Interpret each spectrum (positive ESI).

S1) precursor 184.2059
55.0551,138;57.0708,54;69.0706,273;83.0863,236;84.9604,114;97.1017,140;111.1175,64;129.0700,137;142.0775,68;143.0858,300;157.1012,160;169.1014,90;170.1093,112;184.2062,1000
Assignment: Ion formula C12H26N+; adduct and structure open. Elutes at 269 s.

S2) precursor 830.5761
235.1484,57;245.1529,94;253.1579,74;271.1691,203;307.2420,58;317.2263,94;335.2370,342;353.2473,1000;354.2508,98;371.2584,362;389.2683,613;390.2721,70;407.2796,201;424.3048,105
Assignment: Tentative composition C48H80NO10+. This ion alone may not settle the call. Elutes at 277 s.
Fragment ions: 407.2796 C24H39O5+ | 389.2683 C24H37O4+ | 371.2584 C24H35O3+ | 353.2473 C24H33O2+ | 335.2370 C24H31O+ | 317.2263 C24H29+ | 307.2420 C23H31+ | 271.1691 C18H23O2+ | 235.1484 C18H19+

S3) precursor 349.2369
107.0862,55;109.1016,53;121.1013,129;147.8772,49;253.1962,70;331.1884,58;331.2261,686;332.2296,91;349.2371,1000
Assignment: Ion C21H33O4+, likely [M+H]+ of C21H32O4; structure open. Elutes at 311 s.

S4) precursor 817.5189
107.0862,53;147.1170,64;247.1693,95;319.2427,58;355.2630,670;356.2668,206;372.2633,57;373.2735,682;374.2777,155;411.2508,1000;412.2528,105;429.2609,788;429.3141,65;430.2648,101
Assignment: Low-mass fragments fit 147.1170 C11H15+, 107.0862 C8H11+. Elutes at 294 s.

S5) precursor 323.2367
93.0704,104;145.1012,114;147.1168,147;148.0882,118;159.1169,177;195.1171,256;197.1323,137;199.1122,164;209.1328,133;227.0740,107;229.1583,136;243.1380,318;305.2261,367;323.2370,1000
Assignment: Tentative composition C23H31O+. This scan alone may not settle the call. Elutes at 262 s.
Fragment ions: 323.2370 precursor | 305.2261 C23H29+ (H2O lost) | 229.1583 C16H21O+ (C7H10 lost) | 209.1328 C16H17+ | 199.1122 C14H15O+ | 197.1323 C15H17+ | 195.1171 C15H15+ | 159.1169 C12H15+ | 148.0882 C10H12O+• | 147.1168 C11H15+ | 145.1012 C11H13+ | 93.0704 C7H9+

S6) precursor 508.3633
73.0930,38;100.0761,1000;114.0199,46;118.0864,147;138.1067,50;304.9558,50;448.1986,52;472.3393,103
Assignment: Ion formula C29H50NO6+; adduct and structure open. This scan alone may not settle the call. Elutes at 264 s.
Fragment ions: 118.0864 C5H12NO2+ | 100.0761 C5H10NO+

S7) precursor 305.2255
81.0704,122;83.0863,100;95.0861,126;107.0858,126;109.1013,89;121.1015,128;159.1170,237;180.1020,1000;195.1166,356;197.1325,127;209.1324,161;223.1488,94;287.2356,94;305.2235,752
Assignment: Low-mass fragments fit 159.1170 C12H15+, 121.1015 C9H13+, 109.1013 C8H13+, 107.0858 C8H11+, 95.0861 C7H11+, 83.0863 C6H11+, 81.0704 C6H9+. Elutes at 263 s.

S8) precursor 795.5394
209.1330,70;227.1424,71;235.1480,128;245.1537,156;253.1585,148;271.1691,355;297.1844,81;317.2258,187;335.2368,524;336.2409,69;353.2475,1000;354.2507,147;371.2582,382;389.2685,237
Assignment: Tentative composition C48H75O9+. This ion alone may not settle the call. Elutes at 277 s.
Fragment ions: 389.2685 C24H37O4+ | 371.2582 C24H35O3+ | 353.2475 C24H33O2+ | 335.2368 C24H31O+ | 317.2258 C24H29+ | 297.1844 C20H25O2+ | 271.1691 C18H23O2+ | 253.1585 C18H21O+ | 245.1537 C16H21O2+ | 235.1480 C18H19+ | 209.1330 C16H17+

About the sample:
Organism: Rattus norvegicus
Mass spectrometer: Q Exactive
Preparation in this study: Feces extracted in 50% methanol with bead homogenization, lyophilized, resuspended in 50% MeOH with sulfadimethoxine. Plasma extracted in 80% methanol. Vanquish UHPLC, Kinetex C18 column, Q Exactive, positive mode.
This injection: treatment: control diet; sleep: sleep deprivation; material: feces; time: time point 4; strain: Sprague Dawley; method: C18 reverse phase, positive mode, Q Exactive; latitude and longitude as deposited: 42.06 N, 87.67 W; extract: methanol-water methanol-water (1:1)
Study: ONR Primary - Stool and Plasma
Accession: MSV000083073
